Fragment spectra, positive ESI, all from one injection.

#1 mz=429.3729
149.096  7 = C10H13O+
163.112  3 = C11H15O+
165.091  20 = C10H13O2+
177.091  10 = C11H13O2+
179.107  10 = C11H15O2+
189.089  4
191.105  6
203.107  34 = C13H15O2+
204.110  6
205.122  10 = C13H17O2+
219.140  3
231.139  7 = C15H19O2+
427.359  15
429.373  100 = C29H49O2+ (precursor)
Assignment: Ion C29H49O2+, likely [M+H]+ of C29H48O2; structure open. Likely class: Prenol lipids. Eluted at 9.2 min.
Ranked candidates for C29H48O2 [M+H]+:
Cc1c(C)c2c(c(C)c1O)C=CC(C)(CCCC(C)CCCC(C)CCCC(C)C)O2 (30%)
C=C(C)C(CCC(C)CCCC(C)C)CCC1(C)CCc2c(C)c(O)c(C)c(C)c2O1 (4%)
something else (66%)

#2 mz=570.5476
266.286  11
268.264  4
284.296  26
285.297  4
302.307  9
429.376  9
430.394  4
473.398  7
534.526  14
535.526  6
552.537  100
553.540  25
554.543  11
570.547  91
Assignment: Best ion formula, uncertain: C35H72NO4+. This scan alone may not settle the call. Eluted at 9.3 min.

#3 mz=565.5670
166.095  2
281.294  26 = C18H37N2+
282.231  2
282.281  51
283.283  6
299.307  43 = C18H39N2O+
300.306  7
309.326  26 = C20H41N2+
310.310  52 = C20H40NO+
311.315  6
327.338  48 = C20H43N2O+
328.341  12
547.552  5
565.567  100 = C36H73N2O2+ (precursor)
Assignment: Likely N-[2-(hexadecanoylamino)ethyl]octadecanamide, CCCCCCCCCCCCCCCCCC(=O)NCCNC(=O)CCCCCCCCCCCCCCC or a close isomer (C36H72N2O2, [M+H]+). Eluted at 9.5 min.
Ranked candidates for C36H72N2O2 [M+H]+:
N-[2-(hexadecanoylamino)ethyl]octadecanamide, CCCCCCCCCCCCCCCCCC(=O)NCCNC(=O)CCCCCCCCCCCCCCC (72%)
something else (28%)

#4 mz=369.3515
95.085  4 = C7H11+
109.101  7 = C8H13+
123.117  4 = C9H15+
135.117  6 = C10H15+
147.117  10 = C11H15+
149.131  5
161.131  13
175.148  9 = C13H19+
203.179  5 = C15H23+
215.176  5
243.209  5
257.226  5 = C19H29+
259.241  4
369.351  100 = C27H45+ (precursor)
Assignment: Tentatively Cholesterol, CC(C)CCCC(C)C1CCC2C3CC=C4CC(O)CCC4(C)C3CCC12C (C27H46O, [M+H-H2O]+). Likely class: Steroids and steroid derivatives. Eluted at 9.2 min.
Ranked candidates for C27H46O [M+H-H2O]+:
Cholesterol, CC(C)CCCC(C)C1CCC2C3CC=C4CC(O)CCC4(C)C3CCC12C (60%)
something else (40%)

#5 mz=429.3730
121.102  3 = C9H13+
149.096  8 = C10H13O+
163.112  2 = C11H15O+
165.092  10 = C10H13O2+
177.091  8 = C11H13O2+
179.107  9 = C11H15O2+
190.100  2 = C12H14O2+•
191.106  5 = C12H15O2+
203.107  15 = C13H15O2+
204.112  3
205.123  9 = C13H17O2+
231.139  3
427.360  7
429.373  100 = C29H49O2+ (precursor)
Assignment: Ion C29H49O2+, likely [M+H]+ of C29H48O2; structure open. Likely class: Prenol lipids. Eluted at 9.1 min.
Ranked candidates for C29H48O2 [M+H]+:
Cc1c(C)c2c(c(C)c1O)C=CC(C)(CCCC(C)CCCC(C)CCCC(C)C)O2 (30%)
C=C(C)C(CCC(C)CCCC(C)C)CCC1(C)CCc2c(C)c(O)c(C)c(C)c2O1 (4%)
something else (66%)

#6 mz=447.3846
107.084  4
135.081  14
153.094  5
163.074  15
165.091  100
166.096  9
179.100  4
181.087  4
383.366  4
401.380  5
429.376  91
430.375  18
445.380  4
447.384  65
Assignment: Best ion formula, uncertain: C29H51O3+. This scan alone may not settle the call. Eluted at 9.1 min.

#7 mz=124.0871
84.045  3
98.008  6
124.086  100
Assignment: Ion formula C6H10N3+; adduct and structure open. This scan alone may not settle the call. Eluted at 9.6 min.

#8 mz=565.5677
137.133  3
163.147  4 = C12H19+
165.090  17 = C10H13O2+
167.095  4
281.294  27 = C18H37N2+
282.282  85
283.284  11
299.308  28
309.329  19
310.311  100 = C20H40NO+
311.315  15
327.337  30 = C20H43N2O+
328.352  7
565.566  67 = C36H73N2O2+ (precursor)
Assignment: Likely N-[2-(hexadecanoylamino)ethyl]octadecanamide, CCCCCCCCCCCCCCCCCC(=O)NCCNC(=O)CCCCCCCCCCCCCCC or a close isomer (C36H72N2O2, [M+H]+). Likely class: Fatty Acyls. This scan alone may not settle the call. Eluted at 9.5 min.
Ranked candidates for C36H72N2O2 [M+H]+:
N-[2-(hexadecanoylamino)ethyl]octadecanamide, CCCCCCCCCCCCCCCCCC(=O)NCCNC(=O)CCCCCCCCCCCCCCC (73%)
something else (27%)

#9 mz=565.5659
165.091  14 = C10H13O2+
264.274  5
281.295  19 = C18H37N2+
282.279  100 = C18H36NO+
283.284  29
299.305  47 = C18H39N2O+
300.309  5
309.327  28 = C20H41N2+
310.310  93 = C20H40NO+
311.314  18
312.337  4
327.336  33
328.339  5
565.566  77 = C36H73N2O2+ (precursor)
Assignment: Likely N-[2-(hexadecanoylamino)ethyl]octadecanamide, CCCCCCCCCCCCCCCCCC(=O)NCCNC(=O)CCCCCCCCCCCCCCC or a close isomer (C36H72N2O2, [M+H]+). Eluted at 9.5 min.
Ranked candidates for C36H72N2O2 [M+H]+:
N-[2-(hexadecanoylamino)ethyl]octadecanamide, CCCCCCCCCCCCCCCCCC(=O)NCCNC(=O)CCCCCCCCCCCCCCC (72%)
something else (28%)

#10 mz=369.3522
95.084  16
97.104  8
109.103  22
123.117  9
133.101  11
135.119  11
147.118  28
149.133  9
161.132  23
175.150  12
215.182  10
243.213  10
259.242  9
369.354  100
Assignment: Ion formula C27H45+; adduct and structure open. Eluted at 9.2 min.

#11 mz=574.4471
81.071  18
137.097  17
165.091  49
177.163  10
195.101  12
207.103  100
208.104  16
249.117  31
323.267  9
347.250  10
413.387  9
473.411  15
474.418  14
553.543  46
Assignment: Best ion formula, uncertain: C35H60NO5+. Eluted at 9.2 min.

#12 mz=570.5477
81.070  2
266.286  10
268.266  4
284.294  25
285.298  3
286.277  4
302.308  8
328.291  2
534.527  18
535.530  6
552.537  100 = C35H70NO3+ (loss of H2O)
553.540  34
554.536  7
570.547  64 = C35H72NO4+ (precursor)
Assignment: Tentatively the lipid Cer 35:0;O3 (C35H71NO4, [M+H]+). Eluted at 9.3 min.

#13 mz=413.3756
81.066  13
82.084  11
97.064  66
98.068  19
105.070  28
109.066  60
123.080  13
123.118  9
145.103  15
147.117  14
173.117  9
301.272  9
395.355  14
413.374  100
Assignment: Low-mass fragments fit 173.117 C9H17O3+, 147.117 C11H15+, 123.080 C8H11O+, 105.070 C8H9+. No confident formula. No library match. Eluted at 9.5 min.

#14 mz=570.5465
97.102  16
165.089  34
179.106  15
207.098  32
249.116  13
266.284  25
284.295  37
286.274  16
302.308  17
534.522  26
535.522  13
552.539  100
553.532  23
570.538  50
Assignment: Best ion formula, uncertain: C35H72NO4+. Eluted at 9.2 min.

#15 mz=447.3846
107.088  8
135.081  31 = C9H11O+
139.079  8
163.074  15
165.091  100 = C10H13O2+
166.096  10
177.125  5
181.086  8 = C10H13O3+
191.106  7 = C12H15O2+
233.153  5 = C15H21O2+
401.381  8
429.374  86 = C29H49O2+ (loss of H2O)
430.375  23
447.387  43 = C29H51O3+ (precursor)
Assignment: Best ion formula, uncertain: C29H51O3+. This scan alone may not settle the call. Eluted at 9.1 min.
Ranked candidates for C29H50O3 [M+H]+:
Tocopherylquinone, CC1=C(C)C(=O)C(CCC(C)(O)CCCC(C)CCCC(C)CCCC(C)C)=C(C)C1=O (33%)
13-hydroxy-alpha-tocopherol, Cc1c(C)c2c(c(C)c1O)CCC(C)(CCCC(C)CCCC(C)CCCC(C)CO)O2 (4%)
something else (63%)

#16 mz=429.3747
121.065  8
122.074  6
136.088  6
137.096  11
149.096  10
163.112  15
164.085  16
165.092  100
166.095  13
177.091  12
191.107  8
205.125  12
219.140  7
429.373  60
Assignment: Low-mass fragments fit 149.096 C10H13O+, 137.096 C9H13O+, 121.065 C8H9O+. No confident formula. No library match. Eluted at 9.3 min.

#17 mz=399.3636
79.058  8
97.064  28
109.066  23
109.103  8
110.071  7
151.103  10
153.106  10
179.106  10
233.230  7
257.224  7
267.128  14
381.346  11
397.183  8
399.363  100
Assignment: Ion formula C28H47O+; adduct and structure open. This scan alone may not settle the call. Eluted at 9.2 min.

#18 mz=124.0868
83.061  5 = C4H7N2+ (loss of C2H3N)
107.057  4
124.087  100 = C6H10N3+ (precursor)
Assignment: Ion formula C6H10N3+; adduct and structure open. This scan alone may not settle the call. Eluted at 9.6 min.

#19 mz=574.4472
165.088  23
166.094  15
207.102  100 = C12H15O3+
208.103  8
249.113  70 = C14H17O4+
250.111  11
255.126  5
473.395  34
474.402  9
553.545  12
554.535  6
571.516  12
571.535  15
572.520  6
Assignment: Best ion formula, uncertain: C35H60NO5+. Eluted at 9.2 min.

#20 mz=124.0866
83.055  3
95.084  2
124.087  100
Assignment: Ion formula C6H10N3+; adduct and structure open. This scan alone may not settle the call. Eluted at 9.5 min.

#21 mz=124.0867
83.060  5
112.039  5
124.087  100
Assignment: Ion formula C6H10N3+; adduct and structure open. This scan alone may not settle the call. Eluted at 9.1 min.

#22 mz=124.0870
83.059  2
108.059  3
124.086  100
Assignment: Ion formula C6H10N3+; adduct and structure open. This scan alone may not settle the call. Eluted at 9.1 min.

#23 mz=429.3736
136.087  4
137.095  9
149.098  5
163.112  12 = C11H15O+
164.084  6
165.091  100 = C10H13O2+
166.095  8
177.090  11
191.106  9 = C12H15O2+
201.128  4 = C14H17O+
205.121  13
219.138  6 = C14H19O2+
233.153  5 = C15H21O2+
429.372  64 = C29H49O2+ (precursor)
Assignment: Ion C29H49O2+, likely [M+H]+ of C29H48O2; structure open. Likely class: Prenol lipids. Eluted at 9.3 min.
Ranked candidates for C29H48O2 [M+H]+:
C=C(C)CCCC(C)CCCC(C)CCCC1(C)CCc2c(C)c(O)c(C)c(C)c2O1 (30%)
C=C(C)C(CCC(C)CCCC(C)C)CCC1(C)CCc2c(C)c(O)c(C)c(C)c2O1 (3%)
something else (67%)

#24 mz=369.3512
93.071  9 = C7H9+
95.087  9
109.101  20 = C8H13+
135.115  19
147.117  37 = C11H15+
149.133  17 = C11H17+
159.117  10 = C12H15+
161.132  15 = C12H17+
189.165  10
215.179  10 = C16H23+
233.224  9
257.227  13 = C19H29+
259.243  17 = C19H31+
369.352  100 = C27H45+ (precursor)
Assignment: Tentatively Cholesterol, CC(C)CCCC(C)C1CCC2C3CC=C4CC(O)CCC4(C)C3CCC12C (C27H46O, [M+H-H2O]+). Likely class: Steroids and steroid derivatives. Eluted at 9.2 min.
Ranked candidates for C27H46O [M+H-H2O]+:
Cholesterol, CC(C)CCCC(C)C1CCC2C3CC=C4CC(O)CCC4(C)C3CCC12C (59%)
something else (41%)

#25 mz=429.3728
149.098  3
165.091  17 = C10H13O2+
166.093  3
177.091  5 = C11H13O2+
179.107  6 = C11H15O2+
191.107  4 = C12H15O2+
203.106  40 = C13H15O2+
204.111  5
205.124  7
217.123  2 = C14H17O2+
219.137  3 = C14H19O2+
231.138  7 = C15H19O2+
427.357  34
429.373  100 = C29H49O2+ (precursor)
Assignment: Ion C29H49O2+, likely [M+H]+ of C29H48O2; structure open. Likely class: Prenol lipids. Eluted at 9.2 min.
Ranked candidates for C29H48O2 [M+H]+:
Cc1c(C)c2c(c(C)c1O)C=CC(C)(CCCC(C)CCCC(C)CCCC(C)C)O2 (30%)
C=C(C)C(CCC(C)CCCC(C)C)CCC1(C)CCc2c(C)c(O)c(C)c(C)c2O1 (4%)
something else (66%)

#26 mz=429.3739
119.085  4 = C9H11+
121.065  6 = C8H9O+
135.082  4
137.097  11 = C9H13O+
149.097  9
163.113  11
164.083  15 = C10H12O2+•
165.091  100 = C10H13O2+
166.095  8
177.092  10 = C11H13O2+
191.105  7
205.117  5
219.137  4 = C14H19O2+
429.376  38 = C29H49O2+ (precursor)
Assignment: Ion C29H49O2+, likely [M+H]+ of C29H48O2; structure open. Likely class: Prenol lipids. Eluted at 9.3 min.
Ranked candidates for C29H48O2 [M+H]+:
C=C(C)CCCC(C)CCCC(C)CCCC1(C)CCc2c(C)c(O)c(C)c(C)c2O1 (30%)
C=C(C)C(CCC(C)CCCC(C)C)CCC1(C)CCc2c(C)c(O)c(C)c(C)c2O1 (3%)
something else (67%)

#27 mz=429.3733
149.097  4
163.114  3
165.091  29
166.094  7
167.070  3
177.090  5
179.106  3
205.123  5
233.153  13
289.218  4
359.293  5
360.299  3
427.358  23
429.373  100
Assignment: Best ion formula, uncertain: C29H49O2+. Eluted at 9.1 min.

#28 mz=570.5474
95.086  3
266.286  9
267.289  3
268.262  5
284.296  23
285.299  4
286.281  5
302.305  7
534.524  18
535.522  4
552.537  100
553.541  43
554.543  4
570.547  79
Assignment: Ion formula C35H72NO4+; adduct and structure open. Eluted at 9.3 min.

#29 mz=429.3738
107.085  5 = C8H11+
119.086  6 = C9H11+
121.067  7
137.095  8
149.094  5
163.113  6 = C11H15O+
164.084  16 = C10H12O2+•
165.092  100 = C10H13O2+
166.095  7
177.091  15 = C11H13O2+
191.105  7
205.125  7
219.137  5
429.373  53 = C29H49O2+ (precursor)
Assignment: Ion C29H49O2+, likely [M+H]+ of C29H48O2; structure open. Likely class: Prenol lipids. Eluted at 9.3 min.
Ranked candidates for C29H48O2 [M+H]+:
C=C(C)CCCC(C)CCCC(C)CCCC1(C)CCc2c(C)c(O)c(C)c(C)c2O1 (30%)
C=C(C)C(CCC(C)CCCC(C)C)CCC1(C)CCc2c(C)c(O)c(C)c(C)c2O1 (3%)
something else (67%)

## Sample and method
Species: Homo sapiens
Acquired on: maXis
Sample metadata: method: reverse phase C18, ESI positive, maXis II; extract: methanol-water (1:1); clinical group: healthy; material: feces
Dataset: twin study
